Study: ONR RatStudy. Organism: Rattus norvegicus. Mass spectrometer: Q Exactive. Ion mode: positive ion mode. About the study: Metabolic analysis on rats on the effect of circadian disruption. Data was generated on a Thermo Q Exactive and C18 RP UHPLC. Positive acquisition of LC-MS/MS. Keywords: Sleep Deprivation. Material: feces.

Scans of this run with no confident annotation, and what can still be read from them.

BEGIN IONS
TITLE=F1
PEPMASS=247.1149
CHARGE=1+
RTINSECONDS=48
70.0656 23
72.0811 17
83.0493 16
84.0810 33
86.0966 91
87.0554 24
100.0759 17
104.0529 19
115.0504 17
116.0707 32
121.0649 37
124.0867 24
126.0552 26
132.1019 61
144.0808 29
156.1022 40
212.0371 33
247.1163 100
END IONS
Small ions: 116.0707 C5H10NO2+, 87.0554 C3H7N2O+, 86.0966 C5H12N+, 84.0810 C5H10N+, 72.0811 C4H10N+. Possible markers: 86.0966 (leucine or isoleucine immonium), 84.0810 (lysine or pipecolate immonium).

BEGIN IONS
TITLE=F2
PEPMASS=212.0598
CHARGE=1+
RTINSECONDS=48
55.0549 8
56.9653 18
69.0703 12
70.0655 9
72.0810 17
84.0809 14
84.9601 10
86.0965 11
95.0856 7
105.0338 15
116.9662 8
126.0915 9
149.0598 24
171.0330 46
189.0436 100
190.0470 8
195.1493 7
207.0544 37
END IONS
Small ions: 95.0856 C7H11+, 86.0965 C5H12N+, 84.0809 C5H10N+, 72.0810 C4H10N+, 70.0655 C4H8N+, 69.0703 C5H9+, 55.0549 C4H7+.

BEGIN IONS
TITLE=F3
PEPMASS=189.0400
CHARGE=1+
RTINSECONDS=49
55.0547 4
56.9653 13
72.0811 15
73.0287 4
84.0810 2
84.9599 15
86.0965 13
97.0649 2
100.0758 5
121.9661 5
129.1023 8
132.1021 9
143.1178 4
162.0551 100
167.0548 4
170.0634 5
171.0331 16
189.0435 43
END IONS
Unknown.

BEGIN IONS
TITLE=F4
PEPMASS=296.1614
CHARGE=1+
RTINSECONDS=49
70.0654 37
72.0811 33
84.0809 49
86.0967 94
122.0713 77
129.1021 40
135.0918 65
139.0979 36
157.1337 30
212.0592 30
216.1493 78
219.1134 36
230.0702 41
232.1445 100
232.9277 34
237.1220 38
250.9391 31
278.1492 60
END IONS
Mass differences fit CH2O2 + H2O to 232.1445. Candidate ion formulas, none certain: C14H22N3O4+ (78% of fragment height). Top candidate: [M+H]+ of C14H21N3O4. If C14H22N3O4+: peaks explained: 278.1492 C14H20N3O3+, 237.1220 C12H17N2O3+, 232.1445 C13H18N3O+, 219.1134 C12H15N2O2+, 216.1493 C13H18N3+, 157.1337 C8H17N2O+, 135.0918 C8H11N2+, 129.1021 C6H13N2O+, 122.0713 C6H8N3+, 86.0967 C5H12N+, 84.0809 C5H10N+, 72.0811 C4H10N+, 70.0654 C4H8N+.

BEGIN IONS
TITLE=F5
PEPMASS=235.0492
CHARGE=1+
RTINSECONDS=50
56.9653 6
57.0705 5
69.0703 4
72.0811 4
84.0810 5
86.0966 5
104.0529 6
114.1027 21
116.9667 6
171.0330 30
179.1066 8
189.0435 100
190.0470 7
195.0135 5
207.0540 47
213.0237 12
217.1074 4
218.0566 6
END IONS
Mass differences fit CO to 207.0540, CH2O2 to 189.0435, CH2O2 + H2O to 171.0330. Small ions: 57.0705 C4H9+. Candidate ion formulas, none certain: C6H11N4O4S+ (55% of fragment height).

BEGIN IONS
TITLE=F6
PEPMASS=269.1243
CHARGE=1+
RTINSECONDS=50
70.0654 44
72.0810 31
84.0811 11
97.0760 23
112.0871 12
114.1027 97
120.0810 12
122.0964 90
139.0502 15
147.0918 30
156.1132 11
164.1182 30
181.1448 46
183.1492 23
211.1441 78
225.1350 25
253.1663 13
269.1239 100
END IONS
Mass differences fit CO2 to 225.1350. Small ions: 147.0918 C9H11N2+, 122.0964 C8H12N+, 97.0760 C5H9N2+, 84.0811 C5H10N+, 72.0810 C4H10N+, 70.0654 C4H8N+. Possible markers: 70.0654 (proline immonium).

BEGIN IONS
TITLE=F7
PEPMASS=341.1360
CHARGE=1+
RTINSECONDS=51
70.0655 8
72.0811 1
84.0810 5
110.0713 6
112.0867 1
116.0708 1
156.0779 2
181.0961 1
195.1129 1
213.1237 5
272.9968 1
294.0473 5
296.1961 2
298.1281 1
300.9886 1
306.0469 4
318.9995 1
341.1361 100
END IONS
Small ions: 116.0708 C5H10NO2+, 84.0810 C5H10N+, 72.0811 C4H10N+, 70.0655 C4H8N+. Possible markers: 84.0810 (lysine or pipecolate immonium), 70.0655 (proline immonium).

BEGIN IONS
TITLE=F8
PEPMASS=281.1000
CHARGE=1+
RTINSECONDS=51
56.0500 40 C3H6N+
72.0812 53 C4H10N+
84.0810 30 C5H10N+
86.0965 38 C5H12N+
87.0554 28 C3H7N2O+
101.0598 38 C5H9O2+
104.0529 82 C4H10NS+
120.0808 36 C8H10N+
130.0862 26 C6H12NO2+
161.1073 100 C10H13N2+
165.0913 33 C10H13O2+
175.0867 37
179.1182 91 C10H15N2O+
200.0715 58
220.1561 29
238.1664 70
246.0765 25
281.0990 34 C10H21N2O3S2+ precursor
END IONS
[M+H]+ of C10H20N2O3S2; a weak lead is H-met-met-oh, CSCCC(N)C(=O)NC(CCSC)C(=O)O or something close to it. A better scan would help confirm this. Confidence 0.67.
Possible structures for C10H20N2O3S2 [M+H]+ (probability): H-met-met-oh, CSCCC(N)C(=O)NC(CCSC)C(=O)O, p=67%; not listed, p=33%

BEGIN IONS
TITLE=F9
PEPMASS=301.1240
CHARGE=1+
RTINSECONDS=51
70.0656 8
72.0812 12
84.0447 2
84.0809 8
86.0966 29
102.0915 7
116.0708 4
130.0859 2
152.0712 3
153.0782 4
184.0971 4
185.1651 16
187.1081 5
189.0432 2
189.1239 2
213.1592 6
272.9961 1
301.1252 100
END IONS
Small ions: 152.0712 C8H10NO2+, 116.0708 C5H10NO2+, 86.0966 C5H12N+, 84.0809 C5H10N+, 84.0447 C4H6NO+, 72.0812 C4H10N+, 70.0656 C4H8N+. Possible markers: 86.0966 (leucine or isoleucine immonium), 84.0809 (lysine or pipecolate immonium), 70.0656 (proline immonium).

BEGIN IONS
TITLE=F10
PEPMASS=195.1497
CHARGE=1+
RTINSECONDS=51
56.9653 12
69.0703 44 C5H9+
70.0655 68 C4H8N+
86.0966 26 C5H12N+
89.0598 30
104.0307 11
135.0441 11
135.0915 23 C8H11N2+ loss of C3H8O
136.0760 16 C8H10NO+ loss of C3H9N
137.0598 11
137.1075 13 C8H13N2+ loss of C3H6O
149.9618 23
172.9525 13
172.9780 18
176.0709 11
178.1227 47 C11H16NO+ loss of NH3
189.0442 16
195.1495 100 C11H19N2O+ precursor
END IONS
Likely formula C11H15NO ([M+NH4]+, ion C11H19N2O+). A better scan would help confirm this. Confidence 0.77.

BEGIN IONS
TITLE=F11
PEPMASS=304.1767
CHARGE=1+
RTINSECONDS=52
70.0654 8 C4H8N+
72.0812 21 C4H10N+
84.0810 10 C5H10N+
86.0966 15 C5H12N+
98.0600 9 C5H8NO+
111.1171 10 C8H15+
159.1129 50 C7H15N2O2+
171.0331 19
173.1287 8 C8H17N2O2+
187.1081 9
189.0435 39
207.0537 13
217.1337 27 C13H17N2O+ loss of C2H5N3O
245.1282 85 C14H17N2O2+ loss of CH5N3
246.1316 16
285.1001 10
287.1498 13 C15H19N4O2+ loss of NH3
304.1765 100 C15H22N5O2+ precursor
END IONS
Ion formula probably C15H22N5O2+. Confidence 0.74.
Possible structures for C15H21N5O2 [M+H]+ (probability): N=C(N)NCCCC1NC(=O)C(Cc2ccccc2)NC1=O, p=15%; not listed, p=85%

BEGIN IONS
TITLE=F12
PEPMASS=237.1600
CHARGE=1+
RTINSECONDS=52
55.0547 30 C4H7+
70.0655 14 C4H8N+
72.0811 27 C4H10N+
83.0493 10 C5H7O+
84.0808 10 C5H10N+
86.0601 10 C4H8NO+
86.0967 21 C5H12N+
101.0598 61 C5H9O2+
105.0700 14 C8H9+
114.1028 38
137.1074 73 C8H13N2+
161.1072 37 C10H13N2+ loss of C3H8O2
179.0829 20
179.1179 93 C10H15N2O+ loss of C3H6O
190.0470 10
213.0236 13
213.9226 29
237.1599 100 C13H21N2O2+ precursor
END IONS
Likely formula C13H20N2O2 ([M+H]+, ion C13H21N2O2+). Confidence 0.73.

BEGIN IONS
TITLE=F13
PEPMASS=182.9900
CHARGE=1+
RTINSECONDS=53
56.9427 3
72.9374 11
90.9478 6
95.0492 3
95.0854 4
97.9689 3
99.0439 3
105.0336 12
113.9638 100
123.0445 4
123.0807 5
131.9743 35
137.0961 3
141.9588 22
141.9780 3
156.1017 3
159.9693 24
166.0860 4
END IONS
Reads as inorganic or metal-containing ion. A better scan would help confirm this. Confidence 0.78.

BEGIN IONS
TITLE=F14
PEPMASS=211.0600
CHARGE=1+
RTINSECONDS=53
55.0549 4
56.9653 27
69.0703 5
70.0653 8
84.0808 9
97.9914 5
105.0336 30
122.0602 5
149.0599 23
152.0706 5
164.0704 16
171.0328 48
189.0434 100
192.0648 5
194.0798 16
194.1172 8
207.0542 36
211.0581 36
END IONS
Ion formula probably C10H11O5+. A better scan would help confirm this. Some main peaks are unassigned, so the spectrum may be mixed.

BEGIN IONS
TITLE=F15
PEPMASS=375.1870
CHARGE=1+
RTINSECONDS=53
70.0656 25 C4H8N+
72.0812 26 C4H10N+
84.0446 42 C4H6NO+
86.0966 100 C5H12N+
87.0554 46 C3H7N2O+
102.0550 57 C4H8NO2+
132.1020 49 C6H14NO2+
157.0608 22 C6H9N2O3+
171.0764 21 C7H11N2O3+
181.0606 34 C8H9N2O3+
185.0557 27 C7H9N2O4+
198.0874 20 C8H12N3O3+
199.0717 45 C8H11N2O4+
209.0563 12
216.0982 71 C8H14N3O4+
226.0819 51 C9H12N3O4+
243.1341 27 C11H19N2O4+
244.0918 66 C9H14N3O5+
END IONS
[M+H]+ of C15H26N4O7; a weak lead is Asn-Glu-Ile, CCC(C)C(NC(=O)C(CCC(=O)O)NC(=O)C(N)CC(N)=O)C(=O)O or something close to it. Confidence 0.52.
Possible structures for C15H26N4O7 [M+H]+ (probability): Asn-Glu-Ile, CCC(C)C(NC(=O)C(CCC(=O)O)NC(=O)C(N)CC(N)=O)C(=O)O, p=34%; Asn-Glu-Leu, CC(C)CC(NC(=O)C(CCC(=O)O)NC(=O)C(N)CC(N)=O)C(=O)O, p=3%; not listed, p=63%

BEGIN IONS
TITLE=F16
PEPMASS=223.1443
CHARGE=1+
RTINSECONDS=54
70.0654 16 C4H8N+
72.0812 16 C4H10N+
84.0811 14 C5H10N+
87.0442 31 C4H7O2+
101.0599 22 C5H9O2+
120.0808 100 C8H10N+
123.0917 20 C7H11N2+
124.0756 14 C7H10NO+ loss of C5H9NO
137.1072 28 C8H13N2+ loss of C4H6O2
146.0634 86
149.0235 47
155.9747 35
156.9824 16
166.0864 78 C9H12NO2+ loss of C3H7N
177.1026 41 C10H13N2O+ loss of C2H6O
177.9564 22
200.9724 36
223.1442 100 C12H19N2O2+ precursor
END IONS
Ion formula probably C12H19N2O2+. Confidence 0.56.

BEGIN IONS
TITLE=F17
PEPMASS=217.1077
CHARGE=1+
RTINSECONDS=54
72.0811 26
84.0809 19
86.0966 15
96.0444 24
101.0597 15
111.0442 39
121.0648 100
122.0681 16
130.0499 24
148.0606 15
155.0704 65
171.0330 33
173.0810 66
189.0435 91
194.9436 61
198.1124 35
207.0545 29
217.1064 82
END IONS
Ion formula probably C9H14N4NaO+. A better scan would help confirm this.

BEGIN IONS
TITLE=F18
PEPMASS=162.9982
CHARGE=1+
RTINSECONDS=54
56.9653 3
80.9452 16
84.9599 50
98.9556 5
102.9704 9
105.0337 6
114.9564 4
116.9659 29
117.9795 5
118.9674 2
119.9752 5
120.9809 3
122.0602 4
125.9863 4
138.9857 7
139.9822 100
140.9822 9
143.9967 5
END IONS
Reads as inorganic or metal-containing ion. A better scan would help confirm this. Confidence 0.78.

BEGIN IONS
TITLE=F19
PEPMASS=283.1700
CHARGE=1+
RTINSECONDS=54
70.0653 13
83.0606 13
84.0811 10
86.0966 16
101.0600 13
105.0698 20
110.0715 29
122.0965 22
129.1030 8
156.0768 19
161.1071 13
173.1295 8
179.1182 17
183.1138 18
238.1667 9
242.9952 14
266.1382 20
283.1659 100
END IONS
Small ions: 161.1071 C10H13N2+, 122.0965 C8H12N+, 105.0698 C8H9+, 86.0966 C5H12N+, 84.0811 C5H10N+, 83.0606 C4H7N2+, 70.0653 C4H8N+. Possible markers: 86.0966 (leucine or isoleucine immonium), 84.0811 (lysine or pipecolate immonium), 70.0653 (proline immonium).

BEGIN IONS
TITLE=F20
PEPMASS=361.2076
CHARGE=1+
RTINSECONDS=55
70.0653 16 C4H8N+
72.0811 29 C4H10N+
74.0604 24 C3H8NO+
83.0608 19 C4H7N2+
84.0448 21 C4H6NO+
84.0811 18 C5H10N+
86.0966 100 C5H12N+
101.0711 8 C4H9N2O+
122.0715 10 C6H8N3+
129.1025 16 C6H13N2O+
132.1020 69 C6H14NO2+
140.0709 32 C7H10NO2+
184.1084 33 C8H14N3O2+
185.0923 18 C8H13N2O3+
212.1028 18 C9H14N3O3+
215.1387 6 C10H19N2O3+
230.1129 8 C9H16N3O4+
343.1982 28 C15H27N4O5+ loss of H2O
END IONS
[M+H]+ of C15H28N4O6; a weak lead is Gln-Thr-Leu, CC(C)CC(NC(=O)C(NC(=O)C(N)CCC(N)=O)C(C)O)C(=O)O or something close to it. Confidence 0.51.
Possible structures for C15H28N4O6 [M+H]+ (probability): Gln-Thr-Leu, CC(C)CC(NC(=O)C(NC(=O)C(N)CCC(N)=O)C(C)O)C(=O)O, p=30%; Gln-Thr-Ile, CCC(C)C(NC(=O)C(NC(=O)C(N)CCC(N)=O)C(C)O)C(=O)O, p=11%; not listed, p=59%

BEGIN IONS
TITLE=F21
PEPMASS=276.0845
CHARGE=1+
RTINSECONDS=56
70.0653 9 C4H8N+
72.0811 9 C4H10N+
74.0603 4 C3H8NO+
84.0445 7 C4H6NO+
84.0808 10 C5H10N+
86.0966 9 C5H12N+
113.0206 3 C3H6NaO3+
114.0372 12
120.0807 11 C8H10N+
132.1021 4
136.0758 4 C8H10NO+
144.0805 26 C10H10N+
186.0886 16 C10H13NNaO+ loss of C2H2O4
216.0994 3
217.0970 10
235.1699 15
259.1121 3
276.0837 100 C12H15NNaO5+ precursor
END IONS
[M+Na]+ of C12H15NO5; a weak lead is N-Lactoyl-tyrosine (N-Lac-Tyr), CC(O)C(=O)NC(Cc1ccc(O)cc1)C(=O)O or something close to it. Confidence 0.56.

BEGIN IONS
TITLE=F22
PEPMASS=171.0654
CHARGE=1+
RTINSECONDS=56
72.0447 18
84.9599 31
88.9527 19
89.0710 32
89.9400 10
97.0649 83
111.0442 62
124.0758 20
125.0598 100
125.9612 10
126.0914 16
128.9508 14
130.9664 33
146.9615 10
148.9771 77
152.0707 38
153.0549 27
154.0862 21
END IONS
Likely formula C8H10O4 ([M+H]+, ion C8H11O4+). Some main peaks are unassigned, so the spectrum may be mixed.

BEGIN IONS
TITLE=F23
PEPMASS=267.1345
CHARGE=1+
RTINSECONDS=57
55.0548 16 C4H7+
59.0497 4 C3H7O+
70.0656 4 C4H8N+
72.0812 5 C4H10N+
83.0493 7 C5H7O+
84.0809 6 C5H10N+
86.0967 6 C5H12N+
101.0598 23 C5H9O2+
120.0810 5 C8H10N+
125.0713 6 C6H9N2O+
129.1023 4 C6H13N2O+
136.0756 20 C8H10NO+
167.0815 84 C8H11N2O2+
168.0853 7
220.9065 3
227.0239 4
245.0331 8
267.1341 100 C13H19N2O4+ precursor
END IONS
Ion formula probably C13H19N2O4+. Confidence 0.73.

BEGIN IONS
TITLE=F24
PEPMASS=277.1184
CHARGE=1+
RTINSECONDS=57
70.0655 60 C4H8N+
72.0812 34 C4H10N+
74.0603 27 C3H8NO+
84.0811 35 C5H10N+
86.0967 45 C5H12N+
100.0757 40 C5H10NO+
114.0372 100
120.0809 31 C8H10N+
136.0757 13 C8H10NO+
144.0806 72 C10H10N+
152.0707 16 C8H10NO2+
157.0502 15 C7H9O4+
186.0895 34
213.9227 16
217.0976 14 C12H13N2O2+ loss of C2H4O2
235.1694 43
259.1113 36
277.1185 40 C14H17N2O4+ precursor
END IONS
Ion formula probably C14H17N2O4+. Confidence 0.55.

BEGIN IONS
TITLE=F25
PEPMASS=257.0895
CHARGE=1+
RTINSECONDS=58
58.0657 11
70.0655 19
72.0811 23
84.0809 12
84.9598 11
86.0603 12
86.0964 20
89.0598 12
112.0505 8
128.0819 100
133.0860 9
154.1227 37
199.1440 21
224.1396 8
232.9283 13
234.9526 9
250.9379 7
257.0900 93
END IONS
Small ions: 89.0598 C4H9O2+, 86.0964 C5H12N+, 86.0603 C4H8NO+, 84.0809 C5H10N+, 72.0811 C4H10N+, 70.0655 C4H8N+, 58.0657 C3H8N+. Possible markers: 86.0964 (leucine or isoleucine immonium), 70.0655 (proline immonium).
